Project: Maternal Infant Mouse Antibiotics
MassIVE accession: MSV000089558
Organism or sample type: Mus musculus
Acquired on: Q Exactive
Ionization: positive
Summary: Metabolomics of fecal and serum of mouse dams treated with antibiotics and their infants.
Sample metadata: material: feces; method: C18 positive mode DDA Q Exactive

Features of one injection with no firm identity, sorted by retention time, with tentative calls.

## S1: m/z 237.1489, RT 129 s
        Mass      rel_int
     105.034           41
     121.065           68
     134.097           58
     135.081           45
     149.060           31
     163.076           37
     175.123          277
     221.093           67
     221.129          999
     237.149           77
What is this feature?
Likely formula C14H20O3 ([M+H]+, ion C14H21O3+). Much of the strong signal is not assigned to this ion.

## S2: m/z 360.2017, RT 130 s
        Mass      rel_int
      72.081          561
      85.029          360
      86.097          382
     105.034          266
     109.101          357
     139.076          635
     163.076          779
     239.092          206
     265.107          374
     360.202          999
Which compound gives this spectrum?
A weak lead: CAR 10:2;O3, C17H29NO7, [M+H]+.
Peak assignments: 360.202: C17H30NO7+ (precursor); 265.107: C14H17O5+; 163.076: C10H11O2+; 139.076: C8H11O2+; 109.101: C8H13+; 105.034: C7H5O+; 86.097: C5H12N+; 85.029: C4H5O2+; 72.081: C4H10N+

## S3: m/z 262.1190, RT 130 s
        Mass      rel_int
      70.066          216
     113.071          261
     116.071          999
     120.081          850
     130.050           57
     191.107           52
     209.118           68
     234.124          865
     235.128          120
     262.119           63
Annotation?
Ion formula probably C13H16N3O3+.
Peak assignments: 262.119: C13H16N3O3+ (precursor); 234.124: C12H16N3O2+; 191.107: C12H15O2+; 130.050: C5H8NO3+; 120.081: C8H10N+; 116.071: C5H10NO2+; 113.071: C5H9N2O+; 70.066: C4H8N+

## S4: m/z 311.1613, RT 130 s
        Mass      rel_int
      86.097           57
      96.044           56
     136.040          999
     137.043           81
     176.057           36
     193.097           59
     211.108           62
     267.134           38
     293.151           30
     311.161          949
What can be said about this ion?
Formula candidates: C15H23N2O5+, score 0.71. If right, neutral C15H22N2O5, [M+H]+. Under C15H23N2O5+: peaks explained: 211.108 C10H15N2O3+, 193.097 C10H13N2O2+, 136.040 C7H6NO2+, 96.044 C5H6NO+, 86.097 C5H12N+.

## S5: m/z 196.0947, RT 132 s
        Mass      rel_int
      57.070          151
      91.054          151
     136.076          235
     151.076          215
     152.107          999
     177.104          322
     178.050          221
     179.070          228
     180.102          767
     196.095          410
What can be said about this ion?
Ion formula probably C8H15NNaO3+. Another ion of the same compound would help confirm this.

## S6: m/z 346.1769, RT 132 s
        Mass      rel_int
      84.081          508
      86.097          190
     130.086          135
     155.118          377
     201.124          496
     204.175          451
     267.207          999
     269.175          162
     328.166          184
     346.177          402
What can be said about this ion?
Mass differences fit H2O to 328.166. Low-mass fragments fit 155.118 C8H15N2O+, 130.086 C6H12NO2+, 86.097 C5H12N+, 84.081 C5H10N+. Commonly read as 86.097 (leucine or isoleucine immonium), 84.081 (lysine or pipecolate immonium), though other structures fit.

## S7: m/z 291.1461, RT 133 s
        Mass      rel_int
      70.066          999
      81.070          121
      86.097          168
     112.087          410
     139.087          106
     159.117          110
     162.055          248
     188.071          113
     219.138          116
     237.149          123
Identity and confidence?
Low-mass fragments fit 159.117 C12H15+, 139.087 C7H11N2O+, 112.087 C5H10N3+, 86.097 C5H12N+, 81.070 C6H9+, 70.066 C4H8N+. Commonly read as 86.097 (leucine or isoleucine immonium), 70.066 (proline immonium), though other structures fit. Formula candidates: C14H19N4O3+, score 0.19.

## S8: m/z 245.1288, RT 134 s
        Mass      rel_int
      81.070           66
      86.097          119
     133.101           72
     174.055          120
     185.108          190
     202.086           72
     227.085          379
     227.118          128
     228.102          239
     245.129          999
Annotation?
Likely formula C14H16N2O2 ([M+H]+, ion C14H17N2O2+).
Peak assignments: 245.129: C14H17N2O2+ (precursor); 228.102: C14H14NO2+; 227.118: C14H15N2O+; 202.086: C12H12NO2+; 185.108: C12H13N2+; 174.055: C10H8NO2+; 86.097: C5H12N+; 81.070: C6H9+

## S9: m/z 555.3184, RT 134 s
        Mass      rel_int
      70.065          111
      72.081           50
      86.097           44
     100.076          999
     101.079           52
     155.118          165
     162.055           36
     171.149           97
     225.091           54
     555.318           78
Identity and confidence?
Likely formula C30H42N4O6 ([M+H]+, ion C30H43N4O6+). This scan alone may not settle the call.
Peak assignments: 555.318: C30H43N4O6+ (precursor); 225.091: C15H13O2+; 171.149: C9H19N2O+; 155.118: C8H15N2O+; 100.076: C5H10NO+; 86.097: C5H12N+; 72.081: C4H10N+; 70.065: C4H8N+

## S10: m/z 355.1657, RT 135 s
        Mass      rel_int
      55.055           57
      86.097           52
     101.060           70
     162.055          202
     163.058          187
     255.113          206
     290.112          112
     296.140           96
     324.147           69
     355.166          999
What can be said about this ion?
Low-mass fragments fit 101.060 C5H9O2+, 86.097 C5H12N+, 55.055 C4H7+. Commonly read as 86.097 (leucine or isoleucine immonium), though other structures fit.

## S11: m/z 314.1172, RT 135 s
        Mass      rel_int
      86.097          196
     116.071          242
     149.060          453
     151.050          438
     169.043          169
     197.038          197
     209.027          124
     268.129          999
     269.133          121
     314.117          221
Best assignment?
Formula candidates: C13H20N3O4S+, score 0.68. If right, neutral C13H19N3O4S, [M+H]+. Under C13H20N3O4S+: main product ions: 268.129 C12H18N3O4+, 209.027 C10H9O3S+, 197.038 C8H9N2O2S+, 169.043 C7H9N2OS+, 151.050 C7H7N2O2+, 149.060 C9H9O2+, 116.071 C5H10NO2+, 86.097 C5H12N+.

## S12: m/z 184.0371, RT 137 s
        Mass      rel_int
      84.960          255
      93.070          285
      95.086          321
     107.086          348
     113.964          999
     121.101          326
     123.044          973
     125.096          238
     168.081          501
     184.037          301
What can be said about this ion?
Likely inorganic or metal-containing ion. This scan alone may not settle the call.

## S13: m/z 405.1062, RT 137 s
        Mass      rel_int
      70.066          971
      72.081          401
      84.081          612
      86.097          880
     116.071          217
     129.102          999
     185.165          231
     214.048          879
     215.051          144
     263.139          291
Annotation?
Ion formula probably C20H18N2NaO6+.
Peak assignments: 214.048: C10H9NNaO3+; 116.071: C5H10NO2+; 84.081: C5H10N+; 72.081: C4H10N+; 70.066: C4H8N+

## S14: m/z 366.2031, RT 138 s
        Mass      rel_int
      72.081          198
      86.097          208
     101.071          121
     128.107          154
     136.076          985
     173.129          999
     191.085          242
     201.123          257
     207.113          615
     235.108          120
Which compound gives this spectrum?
[M+H]+ of C18H27N3O5; a weak lead is Thr-Val-Phe, CC(C)C(NC(=O)C(N)C(C)O)C(=O)NC(Cc1ccccc1)C(=O)O or something close to it.
Ranked candidates for C18H27N3O5 [M+H]+: Thr-Val-Phe, CC(C)C(NC(=O)C(N)C(C)O)C(=O)NC(Cc1ccccc1)C(=O)O: 0.57; Val-Thr-Phe, CC(C)C(N)C(=O)NC(C(=O)NC(Cc1ccccc1)C(=O)O)C(C)O: 0.03; other: 0.40
Peak assignments: 235.108: C12H15N2O3+; 207.113: C11H15N2O2+; 201.123: C9H17N2O3+; 191.085: C15H11+; 173.129: C8H17N2O2+; 136.076: C8H10NO+; 128.107: C7H14NO+; 101.071: C4H9N2O+; 86.097: C5H12N+; 72.081: C4H10N+

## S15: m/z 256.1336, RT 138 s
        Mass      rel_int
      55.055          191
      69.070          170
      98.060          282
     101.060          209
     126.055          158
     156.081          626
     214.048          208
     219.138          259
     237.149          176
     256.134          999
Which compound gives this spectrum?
Likely formula C16H18NO2 ([M]+, ion C16H18NO2+).
Ranked candidates for C16H18NO2 [M]+: O=C(O)CCCC[n+]1ccc(-c2ccccc2)cc1 (in silico): 0.20; other: 0.80
Peak assignments: 256.134: C16H18NO2+ (precursor); 156.081: C11H10N+; 126.055: C6H8NO2+; 101.060: C5H9O2+; 98.060: C5H8NO+; 69.070: C5H9+; 55.055: C4H7+

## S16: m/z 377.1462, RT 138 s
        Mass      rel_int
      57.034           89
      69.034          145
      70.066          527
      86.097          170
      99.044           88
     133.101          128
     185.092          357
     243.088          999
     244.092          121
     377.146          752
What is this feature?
[M+H]+ of C17H20N4O6; best candidate, uncertain: Riboflavin, Cc1cc2nc3c(=O)[nH]c(=O)nc-3n(CC(O)C(O)C(O)CO)c2cc1C.
Ranked candidates for C17H20N4O6 [M+H]+: Riboflavin, Cc1cc2nc3c(=O)[nH]c(=O)nc-3n(CC(O)C(O)C(O)CO)c2cc1C: 0.56; Cc1cc2nc3[nH]c(=O)n(CC(O)C(O)C(O)CO)c(=O)c3nc2cc1C: 0.07; Cc1cc2nc(-c3nnco3)c(=O)n(CC(O)C(O)C(O)CO)c2cc1C: 0.07; Cc1cccc2c1nc1c(=O)n(C)c(=O)nc-1n2CC(O)C(O)C(O)CO: 0.04; other: 0.26
Peak assignments: 377.146: C17H21N4O6+ (precursor); 243.088: C12H11N4O2+; 185.092: C8H13N2O3+; 99.044: C5H7O2+; 86.097: C5H12N+; 70.066: C4H8N+; 69.034: C4H5O+; 57.034: C3H5O+

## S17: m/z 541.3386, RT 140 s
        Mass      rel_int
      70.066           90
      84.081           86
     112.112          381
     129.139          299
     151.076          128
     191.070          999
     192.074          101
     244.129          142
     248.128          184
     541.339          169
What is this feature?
Likely formula C30H44N4O5 ([M+H]+, ion C30H45N4O5+).
Peak assignments: 541.339: C30H45N4O5+ (precursor); 248.128: C14H18NO3+; 244.129: C10H18N3O4+; 191.070: C11H11O3+; 151.076: C9H11O2+; 129.139: C7H17N2+; 112.112: C7H14N+; 84.081: C5H10N+; 70.066: C4H8N+

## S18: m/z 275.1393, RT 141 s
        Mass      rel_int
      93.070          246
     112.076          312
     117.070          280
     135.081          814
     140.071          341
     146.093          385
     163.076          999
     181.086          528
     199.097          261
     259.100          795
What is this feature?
Likely formula C15H18N2O3 ([M+H]+, ion C15H19N2O3+). This scan alone may not settle the call.
Peak assignments: 181.086: C10H13O3+; 163.076: C10H11O2+; 140.071: C7H10NO2+; 135.081: C9H11O+; 117.070: C9H9+; 112.076: C6H10NO+; 93.070: C7H9+

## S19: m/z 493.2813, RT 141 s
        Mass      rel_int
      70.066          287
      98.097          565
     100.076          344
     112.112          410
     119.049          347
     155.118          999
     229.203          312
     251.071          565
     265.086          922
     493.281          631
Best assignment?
[M+H]+ of C28H36N4O4; a weak lead is O=C1C2c3cc(ccc3OC2c2ccc(O)cc2)C2CC(O)=NCCCN1CCCCNCCCN2 or something close to it.
Ranked candidates for C28H36N4O4 [M+H]+: O=C1C2c3cc(ccc3OC2c2ccc(O)cc2)C2CC(O)=NCCCN1CCCCNCCCN2: 0.35; O=C1CC2NCCCNCCCCN(CCCN1)C(=O)C=Cc1ccc(O)c(c1)Oc1ccc2cc1: 0.12; O=C1CC2NCCCNCCCCN(CCCN1)C(=O)C1c3c(cccc32)OC1c1ccc(O)cc1: 0.11; O=C1CC2NCCCCNCCCN(CCCN1)C(=O)C1c3cc2ccc3OC1c1ccc(O)cc1: 0.06; other: 0.36
Peak assignments: 493.281: C28H37N4O4+ (precursor); 265.086: C17H13O3+; 251.071: C16H11O3+; 229.203: C11H25N4O+; 155.118: C8H15N2O+; 119.049: C8H7O+; 112.112: C7H14N+; 100.076: C5H10NO+; 98.097: C6H12N+; 70.066: C4H8N+

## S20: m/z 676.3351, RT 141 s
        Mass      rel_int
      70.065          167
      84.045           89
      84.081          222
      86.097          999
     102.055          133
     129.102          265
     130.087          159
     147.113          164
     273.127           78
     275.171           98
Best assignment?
Ion formula probably C28H50N7O10S+.
Ranked candidates for C28H49N7O10S [M+H]+: CSCCC(NC=O)C(=O)NC(CC(C)C)C(=O)NC(CCC(=O)O)C(=O)NCC(=O)NC(C)C(=O)NC(CCCCN)C(=O)O (in silico): 0.12; other: 0.88
Peak assignments: 275.171: C11H23N4O4+; 147.113: C6H15N2O2+; 130.087: C6H12NO2+; 129.102: C6H13N2O+; 102.055: C4H8NO2+; 86.097: C5H12N+; 84.081: C5H10N+; 84.045: C4H6NO+; 70.065: C4H8N+

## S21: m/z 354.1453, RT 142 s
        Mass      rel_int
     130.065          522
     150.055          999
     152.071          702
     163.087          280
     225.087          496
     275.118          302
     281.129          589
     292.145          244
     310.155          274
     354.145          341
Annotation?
Likely formula C19H19N3O4 ([M+H]+, ion C19H20N3O4+).
Ranked candidates for C19H19N3O4 [M+H]+: Cc1ncc(CO)c(C2NC(C(=O)O)Cc3c2[nH]c2ccccc32)c1O: 0.46; Cc1ncc(CO)c(C=NC(Cc2c[nH]c3ccccc23)C(=O)O)c1O: 0.09; O=C(O)C1=CC(=CC=NC(Cc2c[nH]c3ccccc23)C(=O)O)CCN1: 0.03; other: 0.42
Peak assignments: 354.145: C19H20N3O4+ (precursor); 310.155: C18H20N3O2+; 292.145: C18H18N3O+; 281.129: C17H17N2O2+; 275.118: C18H15N2O+; 225.087: C10H13N2O4+; 163.087: C9H11N2O+; 152.071: C8H10NO2+; 150.055: C8H8NO2+; 130.065: C9H8N+

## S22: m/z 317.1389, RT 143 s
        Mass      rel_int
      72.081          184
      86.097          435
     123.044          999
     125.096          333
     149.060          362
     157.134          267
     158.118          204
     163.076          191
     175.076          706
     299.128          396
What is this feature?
Mass differences fit H2O to 299.128. Low-mass fragments fit 158.118 C8H16NO2+, 157.134 C8H17N2O+, 125.096 C8H13O+, 123.044 C7H7O2+, 86.097 C5H12N+, 72.081 C4H10N+. Commonly read as 86.097 (leucine or isoleucine immonium), though other structures fit.

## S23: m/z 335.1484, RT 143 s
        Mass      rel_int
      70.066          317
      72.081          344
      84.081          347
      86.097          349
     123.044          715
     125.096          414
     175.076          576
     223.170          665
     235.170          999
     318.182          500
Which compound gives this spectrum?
Low-mass fragments fit 125.096 C8H13O+, 123.044 C7H7O2+, 86.097 C5H12N+, 84.081 C5H10N+, 72.081 C4H10N+, 70.066 C4H8N+. Commonly read as 86.097 (leucine or isoleucine immonium), 84.081 (lysine or pipecolate immonium), 70.066 (proline immonium), though other structures fit.

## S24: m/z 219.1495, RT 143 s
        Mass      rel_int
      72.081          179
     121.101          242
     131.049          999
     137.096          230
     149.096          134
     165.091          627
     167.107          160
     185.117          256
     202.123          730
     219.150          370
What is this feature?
Ion formula probably C13H19N2O+. This spectrum alone may not be enough to confirm it.
Ranked candidates for C13H18N2O [M+H]+: Cinnamoyl putrescin, NCCCCNC(=O)C=Cc1ccccc1: 0.35; other: 0.65
Peak assignments: 219.150: C13H19N2O+ (precursor); 202.123: C13H16NO+; 149.096: C10H13O+; 137.096: C9H13O+; 131.049: C9H7O+; 72.081: C4H10N+

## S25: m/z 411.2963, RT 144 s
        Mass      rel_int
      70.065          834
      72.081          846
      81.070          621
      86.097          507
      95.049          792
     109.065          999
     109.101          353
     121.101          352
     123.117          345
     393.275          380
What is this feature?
Low-mass fragments fit 123.117 C9H15+, 109.101 C8H13+, 109.065 C7H9O+, 95.049 C6H7O+, 86.097 C5H12N+, 81.070 C6H9+, 72.081 C4H10N+, 70.065 C4H8N+. Commonly read as 70.065 (proline immonium), though other structures fit.

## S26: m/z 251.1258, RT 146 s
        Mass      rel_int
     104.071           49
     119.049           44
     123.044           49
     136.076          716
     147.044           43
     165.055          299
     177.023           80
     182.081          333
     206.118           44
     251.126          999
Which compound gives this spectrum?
Ion formula probably C12H20NaO4+. This scan alone may not settle the call.

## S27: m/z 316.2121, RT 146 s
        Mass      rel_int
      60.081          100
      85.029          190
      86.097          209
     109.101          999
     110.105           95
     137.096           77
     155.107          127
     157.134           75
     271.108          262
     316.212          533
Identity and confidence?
A weak lead: CAR 9:1;O, C16H29NO5, [M+H]+.
Peak assignments: 316.212: C16H30NO5+ (precursor); 155.107: C9H15O2+; 137.096: C9H13O+; 109.101: C8H13+; 86.097: C5H12N+; 85.029: C4H5O2+; 60.081: C3H10N+

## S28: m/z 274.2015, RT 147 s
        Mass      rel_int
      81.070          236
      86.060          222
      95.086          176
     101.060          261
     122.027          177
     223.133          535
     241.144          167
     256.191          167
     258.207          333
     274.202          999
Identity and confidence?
Ion formula probably C14H28NO4+.
Peak assignments: 274.202: C14H28NO4+ (precursor); 256.191: C14H26NO3+; 101.060: C5H9O2+; 95.086: C7H11+; 86.060: C4H8NO+; 81.070: C6H9+

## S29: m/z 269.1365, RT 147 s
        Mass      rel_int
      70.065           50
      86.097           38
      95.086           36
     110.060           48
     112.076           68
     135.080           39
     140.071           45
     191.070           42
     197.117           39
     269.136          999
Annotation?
Low-mass fragments fit 135.080 C9H11O+, 112.076 C6H10NO+, 110.060 C6H8NO+, 95.086 C7H11+, 86.097 C5H12N+, 70.065 C4H8N+. Commonly read as 86.097 (leucine or isoleucine immonium), 70.065 (proline immonium), though other structures fit.

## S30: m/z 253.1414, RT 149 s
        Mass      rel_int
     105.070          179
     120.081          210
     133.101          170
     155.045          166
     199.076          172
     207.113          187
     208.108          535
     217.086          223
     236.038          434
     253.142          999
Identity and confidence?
Low-mass fragments fit 120.081 C8H10N+. Commonly read as 120.081 (phenylalanine immonium), though other structures fit.

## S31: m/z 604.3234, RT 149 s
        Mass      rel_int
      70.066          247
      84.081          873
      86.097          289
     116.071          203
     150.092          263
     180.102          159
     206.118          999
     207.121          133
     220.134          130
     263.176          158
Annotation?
Low-mass fragments fit 150.092 C9H12NO+, 116.071 C5H10NO2+, 86.097 C5H12N+, 84.081 C5H10N+, 70.066 C4H8N+. Commonly read as 86.097 (leucine or isoleucine immonium), 84.081 (lysine or pipecolate immonium), 70.066 (proline immonium), though other structures fit. Formula candidates: C31H46N3O9+, score 0.46.

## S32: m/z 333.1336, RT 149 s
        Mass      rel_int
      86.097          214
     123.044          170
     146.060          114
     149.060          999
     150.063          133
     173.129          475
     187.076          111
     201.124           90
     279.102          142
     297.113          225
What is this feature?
Mass differences fit 2 H2O to 297.113, 3 H2O to 279.102, C6H10O4 to 187.076. Low-mass fragments fit 173.129 C8H17N2O2+, 123.044 C7H7O2+, 86.097 C5H12N+. Commonly read as 86.097 (leucine or isoleucine immonium), though other structures fit.

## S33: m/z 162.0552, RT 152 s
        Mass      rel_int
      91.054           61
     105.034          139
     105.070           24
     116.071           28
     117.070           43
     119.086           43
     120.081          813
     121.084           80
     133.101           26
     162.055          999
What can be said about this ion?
Composition C9H8NO2+; not identified further.

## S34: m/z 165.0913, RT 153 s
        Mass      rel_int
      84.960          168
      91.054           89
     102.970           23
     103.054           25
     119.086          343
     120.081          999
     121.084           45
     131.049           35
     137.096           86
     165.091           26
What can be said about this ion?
Mass differences fit CH2O2 to 119.086. Low-mass fragments fit 137.096 C9H13O+, 120.081 C8H10N+, 119.086 C9H11+, 91.054 C7H7+. Commonly read as 120.081 (phenylalanine immonium), though other structures fit.
